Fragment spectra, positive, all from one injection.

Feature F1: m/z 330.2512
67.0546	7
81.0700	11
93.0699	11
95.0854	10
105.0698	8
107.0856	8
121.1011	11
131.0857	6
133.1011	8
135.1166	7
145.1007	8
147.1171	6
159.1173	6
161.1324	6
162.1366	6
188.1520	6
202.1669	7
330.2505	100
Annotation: The ion is C22H33O2+. What was isolated is the M+1 isotope of that ion. (p = 0.98). Elutes at 7.8 min.

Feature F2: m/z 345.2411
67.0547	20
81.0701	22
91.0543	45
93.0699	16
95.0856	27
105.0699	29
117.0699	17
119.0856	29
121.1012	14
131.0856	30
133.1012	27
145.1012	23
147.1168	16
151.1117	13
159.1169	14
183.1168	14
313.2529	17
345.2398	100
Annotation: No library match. Ranked ion formulas (unconfirmed): C22H33O3+ (score 0.51, explains 100%). If C22H33O3+: peaks explained: 183.1168 C14H15+, 159.1169 C12H15+, 151.1117 C10H15O+, 147.1168 C11H15+, 145.1012 C11H13+, 133.1012 C10H13+, 131.0856 C10H11+, 121.1012 C9H13+, 119.0856 C9H11+, 117.0699 C9H9+, 105.0699 C8H9+, 95.0856 C7H11+, 93.0699 C7H9+, 91.0543 C7H7+, 81.0701 C6H9+, 67.0547 C5H7+. Elutes at 7.8 min.

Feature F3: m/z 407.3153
67.0546	13	C5H7+
81.0701	17	C6H9+
93.0699	15	C7H9+
95.0855	17	C7H11+
105.0699	11	C8H9+
107.0857	11	C8H11+
109.1013	8	C8H13+
119.0855	12	C9H11+
121.1012	29	C9H13+
131.0854	7	C10H11+
133.1011	13	C10H13+
135.1170	12	C10H15+
147.1168	7	C11H15+
203.1794	12	C15H23+
217.1951	8	C16H25+
297.2573	11	C22H33+
315.2683	38	C22H35O+ loss of C3H8O3
407.3140	100	precursor
Annotation: Likely formula C25H42O4 ([M+H]+, ion C25H43O4+). (p = 0.99). Elutes at 7.9 min.

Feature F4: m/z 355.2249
67.0545	5	C5H7+
69.0702	5	C5H9+
81.0701	7	C6H9+
107.0860	5	C8H11+
107.1421	4
109.8430	4
159.0795	5	C11H11O+
332.8306	4
355.2256	100	precursor
Annotation: Best ion formula, uncertain: C21H32NaO3+. (p = 0.65). Elutes at 7.9 min.

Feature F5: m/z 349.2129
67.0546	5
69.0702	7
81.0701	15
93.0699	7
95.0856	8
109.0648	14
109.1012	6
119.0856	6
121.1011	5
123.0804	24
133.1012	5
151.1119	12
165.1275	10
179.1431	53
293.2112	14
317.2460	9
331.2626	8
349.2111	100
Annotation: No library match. Ranked ion formulas (unconfirmed): C19H29N2O4+ (score 0.30, explains 91%). Low-mass fragments fit 165.1275 C11H17O+, 151.1119 C10H15O+, 133.1012 C10H13+, 123.0804 C8H11O+, 121.1011 C9H13+, 119.0856 C9H11+, 109.1012 C8H13+, 109.0648 C7H9O+, 95.0856 C7H11+, 93.0699 C7H9+, 81.0701 C6H9+, 69.0702 C5H9+, 67.0546 C5H7+. Elutes at 7.9 min.

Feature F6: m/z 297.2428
55.0547	33	C4H7+
57.0704	50	C4H9+
69.0702	73	C5H9+
81.0701	51	C6H9+
83.0857	76	C6H11+
95.0856	58	C7H11+
97.1012	78	C7H13+
101.0598	100	C5H9O2+
107.0856	37	C8H11+
109.1013	38	C8H13+
111.0804	33	C7H11O+
113.0597	82	C6H9O2+
121.1012	47	C9H13+
129.0546	74	C6H9O3+
135.1169	59	C10H15+
149.1325	34	C11H17+
247.2419	53
265.2526	42
Annotation: The ion is C18H33O3+. Likely class: Glycerolipids. (p = 1.00). Elutes at 8.0 min.

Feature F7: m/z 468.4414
57.0704	5	C4H9+
62.0605	22	C2H8NO+
81.0700	5	C6H9+
84.0808	6	C5H10N+
85.0287	3
85.0650	11	C5H9O+
86.0966	3
102.0913	27	C5H12NO+
104.1071	21	C5H14NO+
123.1170	6	C9H15+
128.1068	3
184.0740	8
184.1693	2
311.2946	64	C20H39O2+
328.3214	13	C20H42NO2+
368.3526	87	C23H46NO2+
412.3783	3
468.4414	100	precursor
Annotation: [M+H]+ of C29H57NO3; probably CCCCCCCCCCCCCCCCCC(=O)OCCN1C(C)(C)CC(O)CC1(C)C or a near isomer. (p = 0.71). Elutes at 8.0 min.
Chance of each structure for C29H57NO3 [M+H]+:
CCCCCCCCCCCCCCCCCC(=O)OCCN1C(C)(C)CC(O)CC1(C)C: 0.71
other: 0.29

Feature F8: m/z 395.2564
57.0705	25	C4H9+
69.0701	11	C5H9+
79.0546	9	C6H7+
85.0650	27	C5H9O+
93.0702	11	C7H9+
95.0857	9	C7H11+
107.0857	9	C8H11+
135.1169	28	C10H15+
153.1279	15	C10H17O+
181.1228	12	C11H17O2+
183.1378	17	C11H19O2+
235.2063	9	C16H27O+
279.1956	9	C17H27O3+
291.2685	12
351.2899	10
363.2536	10
381.2636	10
395.2562	100	precursor
Annotation: Best ion formula, uncertain: C26H35O3+. A better scan would help confirm this. (p = 0.73). Elutes at 8.0 min.

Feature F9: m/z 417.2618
119.0854	2
131.0851	1
134.0338	3
147.0418	33	C7H8NaO2+
203.1037	2
204.1120	5
245.9074	1
259.1665	2
332.1959	47	C18H29NaO4+•
389.2661	8	C22H38NaO4+ loss of CO
399.2858	2
417.2601	100	precursor
Annotation: Best ion formula, uncertain: C23H38NaO5+. A better scan would help confirm this. (p = 0.74). Elutes at 8.0 min.

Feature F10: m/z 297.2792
55.0548	34	C4H7+
57.0704	59	C4H9+
69.0702	100	C5H9+
71.0859	55	C5H11+
81.0701	86	C6H9+
83.0857	99	C6H11+
93.0699	42	C7H9+
95.0856	81	C7H11+
97.1013	82	C7H13+
107.0857	51	C8H11+
109.1012	55	C8H13+
111.1170	37	C8H15+
121.1012	59	C9H13+
135.1169	78	C10H15+
149.1327	66	C11H17+
163.1483	38	C12H19+
247.2419	93	C18H31+ loss of CH6O2
265.2527	67	C18H33O+ loss of CH4O
Annotation: Tentatively the lipid FA 18:1 methyl ester (C19H36O2, [M+H]+). (p = 0.65). Elutes at 8.0 min.

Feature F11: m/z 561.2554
69.0702	56	C5H9+
81.0702	18	C6H9+
83.0857	17	C6H11+
93.0699	12	C7H9+
95.0851	14	C7H11+
105.0701	13	C8H9+
107.0858	29	C8H11+
109.1012	20	C8H13+
133.1011	22	C10H13+
145.1012	18	C11H13+
147.1171	49	C11H15+
159.1170	23	C12H15+
161.1326	100	C12H17+
173.1324	13	C13H17+
213.1649	16
241.1948	18	C18H25+
255.2106	44	C19H27+
353.1787	57	C19H29O4S+
Annotation: Best ion formula, uncertain: C27H45O8S2+. (p = 0.74). Elutes at 8.0 min.

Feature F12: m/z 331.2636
67.0547	13	C5H7+
79.0545	12	C6H7+
81.0701	28	C6H9+
91.0544	17	C7H7+
95.0855	16	C7H11+
105.0700	13	C8H9+
109.1013	15	C8H13+
119.0856	18	C9H11+
121.1011	20	C9H13+
131.0855	16	C10H11+
133.1015	21	C10H13+
135.1170	14	C10H15+
147.1169	15	C11H15+
149.0961	11	C10H13O+
149.1330	15	C11H17+
175.1119	22	C12H15O+
175.1480	11	C13H19+
331.2624	100	precursor
Annotation: Tentatively the lipid FA 22:4;O (C22H36O3, [M+H-H2O]+). (p = 0.80). Elutes at 8.1 min.

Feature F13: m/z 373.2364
57.0703	3	C4H9+
67.0546	5	C5H7+
69.0701	5	C5H9+
79.0541	3	C6H7+
81.0701	13	C6H9+
83.0855	4	C6H11+
91.0543	3	C7H7+
95.0855	12	C7H11+
105.0699	4	C8H9+
107.0856	5	C8H11+
109.1013	5	C8H13+
117.0696	4	C9H9+
121.1010	4	C9H13+
145.1010	4	C11H13+
157.1009	3	C12H13+
173.1310	3
187.1497	4
373.2342	100	precursor
Annotation: Likely formula C21H34O4 ([M+Na]+, ion C21H34NaO4+). Another ion of the same compound would help confirm this. (p = 0.80). Elutes at 8.1 min.

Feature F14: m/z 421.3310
73.9778	6
81.0701	9	C6H9+
95.0858	14	C7H11+
107.0856	11	C8H11+
121.1004	6	C9H13+
147.1168	9	C11H15+
155.0098	11
421.3311	100	precursor
Annotation: Best ion formula, uncertain: C26H45O4+. (p = 0.85). Elutes at 8.1 min.
Chance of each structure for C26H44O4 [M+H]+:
CC(C)CC(O)C(O)CC1CCC2C3CC(=O)C4CC(O)CCC4(C)C3CCC12C: 0.17
CCC(=O)C1C(C2(C)CCC(O)CC2)CCC2(C)C(C(C)CCC(=O)OC)CCC12: 0.04
CC(C)C=CC(C)C1CCC2C3CC(O)C4(O)CC(O)CC(O)C4(C)C3CCC12C: 0.04
other: 0.75

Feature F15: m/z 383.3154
55.0549	5	C4H7+
67.0546	7	C5H7+
69.0703	11	C5H9+
72.0811	27
73.0844	6
81.0700	15	C6H9+
83.0858	7	C6H11+
93.0700	4	C7H9+
95.0857	12	C7H11+
97.1015	5	C7H13+
107.0859	5	C8H11+
109.1011	6	C8H13+
118.0864	20
119.0901	5
121.1013	8	C9H13+
133.1015	5	C10H13+
273.2574	6	C20H33+
383.3144	100	precursor
Annotation: The ion is C23H43O4+. A better scan would help confirm this. (p = 0.97). Elutes at 8.1 min.

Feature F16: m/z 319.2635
67.0546	21	C5H7+
69.0702	17	C5H9+
79.0543	14	C6H7+
81.0701	36	C6H9+
93.0700	43	C7H9+
95.0856	32	C7H11+
105.0699	15	C8H9+
107.0856	27	C8H11+
109.1013	21	C8H13+
119.0856	20	C9H11+
121.1012	51	C9H13+
133.1012	15	C10H13+
135.1170	26	C10H15+
147.1168	23	C11H15+
149.1322	15	C11H17+
161.1327	12	C12H17+
221.1532	15	C14H21O2+ loss of C7H14
319.2628	100	precursor
Annotation: Tentatively the lipid FA 20:3;O methyl ester (C21H36O3, [M+H-H2O]+). (p = 0.72). Elutes at 8.2 min.

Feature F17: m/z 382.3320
57.0400	10
57.0704	11	C4H9+
57.9502	10
67.0547	10	C5H7+
71.0860	11	C5H11+
72.0811	100	C4H10N+
81.0702	12	C6H9+
83.0859	12	C6H11+
91.0788	12
95.0857	16	C7H11+
109.1010	11	C8H13+
118.0862	78	C5H12NO2+
134.1058	12
157.9330	10
178.8952	12
305.2479	26	C20H33O2+ loss of C3H11NO
350.2749	14
382.3289	17	precursor
Annotation: Likely the lipid FA 18:1 amide of valine (C23H43NO3, [M+H]+). (p = 0.81). Elutes at 8.2 min.

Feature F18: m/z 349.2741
67.0545	6	C5H7+
69.0701	7	C5H9+
81.0702	11	C6H9+
83.0857	6	C6H11+
93.0702	7	C7H9+
95.0856	12	C7H11+
107.0858	7	C8H11+
109.0650	9	C7H9O+
109.1013	6	C8H13+
119.0857	7	C9H11+
121.1009	7	C9H13+
123.0806	24	C8H11O+
149.1321	5	C11H17+
151.1113	5	C10H15O+
179.1432	51	C12H19O+
293.2116	14	C18H29O3+ loss of C4H8
331.2630	7	C22H35O2+ loss of H2O
349.2736	100	precursor
Annotation: Tentatively 12,15-Epoxy-13,14-dimethyleicosa-10,12,14-trienoic acid, CCCCCc1oc(C=CCCCCCCCCC(=O)O)c(C)c1C or a related isomer (C22H36O3, [M+H]+). (p = 0.53). Elutes at 8.3 min.
Chance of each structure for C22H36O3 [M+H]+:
12,15-Epoxy-13,14-dimethyleicosa-10,12,14-trienoic acid, CCCCCc1oc(C=CCCCCCCCCC(=O)O)c(C)c1C: 0.53
other: 0.47

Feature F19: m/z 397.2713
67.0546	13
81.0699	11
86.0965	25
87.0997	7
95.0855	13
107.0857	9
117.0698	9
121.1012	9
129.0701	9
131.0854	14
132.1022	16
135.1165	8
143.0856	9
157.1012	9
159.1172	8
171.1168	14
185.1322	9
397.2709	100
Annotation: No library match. Ranked ion formulas (unconfirmed): C21H37N2O5+ (score 0.10, explains 96%). Low-mass fragments fit 171.1168 C13H15+, 159.1172 C12H15+, 157.1012 C12H13+, 143.0856 C11H11+, 135.1165 C10H15+, 132.1022 C6H14NO2+, 131.0854 C10H11+, 129.0701 C10H9+, 121.1012 C9H13+, 117.0698 C9H9+, 107.0857 C8H11+, 95.0855 C7H11+, 86.0965 C5H12N+, 81.0699 C6H9+, 67.0546 C5H7+. Possible markers: 86.0965 (leucine or isoleucine immonium). Elutes at 8.3 min.

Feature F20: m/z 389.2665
357.2402	62	C21H34NaO3+ loss of CH4O
359.2581	5
371.2571	4	C22H36NaO3+ loss of H2O
389.2661	100	precursor
Annotation: Best ion formula, uncertain: C22H38NaO4+. (p = 0.79). Elutes at 8.4 min.

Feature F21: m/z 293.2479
55.0547	9	C4H7+
67.0546	63	C5H7+
69.0702	13	C5H9+
81.0701	98	C6H9+
83.0859	10	C6H11+
93.0699	14	C7H9+
95.0856	100	C7H11+
97.1013	10	C7H13+
107.0855	13	C8H11+
109.1013	51	C8H13+
121.1013	21	C9H13+
123.1169	39	C9H15+
135.1167	17	C10H15+
137.1330	15	C10H17+
149.1323	10	C11H17+
173.1325	9
261.2203	10	C18H29O+ loss of CH4O
293.2474	25	precursor
Annotation: Tentatively the lipid FA 18:3 methyl ester (C19H32O2, [M+H]+). (p = 0.59). Elutes at 8.5 min.

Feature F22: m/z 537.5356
71.0030	4
129.9986	5
281.2954	22	C18H37N2+
282.2794	100	C18H36NO+
299.3067	16	C18H39N2O+
Annotation: [M+H]+ of C34H68N2O2; probably N-[2-(hexadecanoylamino)ethyl]hexadecanamide, CCCCCCCCCCCCCCCC(=O)NCCNC(=O)CCCCCCCCCCCCCCC or a near isomer. (p = 0.73). Elutes at 8.6 min.
Chance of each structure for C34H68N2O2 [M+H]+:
N-[2-(hexadecanoylamino)ethyl]hexadecanamide, CCCCCCCCCCCCCCCC(=O)NCCNC(=O)CCCCCCCCCCCCCCC: 0.73
2-hexyl-N-[2-(2-hexyldecanoylamino)ethyl]decanamide, CCCCCCCCC(CCCCCC)C(=O)NCCNC(=O)C(CCCCCC)CCCCCCCC: 0.04
other: 0.23

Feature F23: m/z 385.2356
69.0703	20	C5H9+
81.0701	35	C6H9+
83.0857	19	C6H11+
95.0856	42	C7H11+
105.0699	20	C8H9+
107.0856	18	C8H11+
109.1013	25	C8H13+
121.1012	23	C9H13+
133.1013	19	C10H13+
145.1012	25	C11H13+
147.1169	29	C11H15+
159.1168	67	C12H15+
161.1325	41	C12H17+
173.1327	23	C13H17+
213.1636	25	C16H21+
255.2110	18	C19H27+
367.3364	100
385.2349	30	precursor
Annotation: Best ion formula, uncertain: C22H34NaO4+. (p = 0.74). Elutes at 8.6 min.

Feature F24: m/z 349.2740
67.0545	4	C5H7+
69.0703	6	C5H9+
81.0701	10	C6H9+
93.0698	4	C7H9+
95.0857	9	C7H11+
107.0856	6	C8H11+
109.1010	5	C8H13+
119.0854	4	C9H11+
121.1010	4	C9H13+
123.0805	18	C8H11O+
133.1010	5	C10H13+
137.0957	3	C9H13O+
151.1118	34	C10H15O+
165.1275	12	C11H17O+
179.1431	36	C12H19O+
293.2111	7	C18H29O3+ loss of C4H8
303.2314	4	C20H31O2+ loss of C2H6O
349.2737	100	precursor
Annotation: Tentatively 12,15-Epoxy-13,14-dimethyleicosa-10,12,14-trienoic acid, CCCCCc1oc(C=CCCCCCCCCC(=O)O)c(C)c1C or a related isomer (C22H36O3, [M+H]+). (p = 0.51). Elutes at 8.7 min.
Chance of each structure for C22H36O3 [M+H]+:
12,15-Epoxy-13,14-dimethyleicosa-10,12,14-trienoic acid, CCCCCc1oc(C=CCCCCCCCCC(=O)O)c(C)c1C: 0.51
other: 0.49

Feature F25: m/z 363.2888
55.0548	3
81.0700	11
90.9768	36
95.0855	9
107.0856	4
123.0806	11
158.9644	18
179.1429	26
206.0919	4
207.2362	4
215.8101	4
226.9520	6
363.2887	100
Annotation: The ion is C23H39O3+. A better scan would help confirm this. Elutes at 8.7 min.

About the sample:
Source given for the study: environmental samples
Instrument: Q Exactive
Preparation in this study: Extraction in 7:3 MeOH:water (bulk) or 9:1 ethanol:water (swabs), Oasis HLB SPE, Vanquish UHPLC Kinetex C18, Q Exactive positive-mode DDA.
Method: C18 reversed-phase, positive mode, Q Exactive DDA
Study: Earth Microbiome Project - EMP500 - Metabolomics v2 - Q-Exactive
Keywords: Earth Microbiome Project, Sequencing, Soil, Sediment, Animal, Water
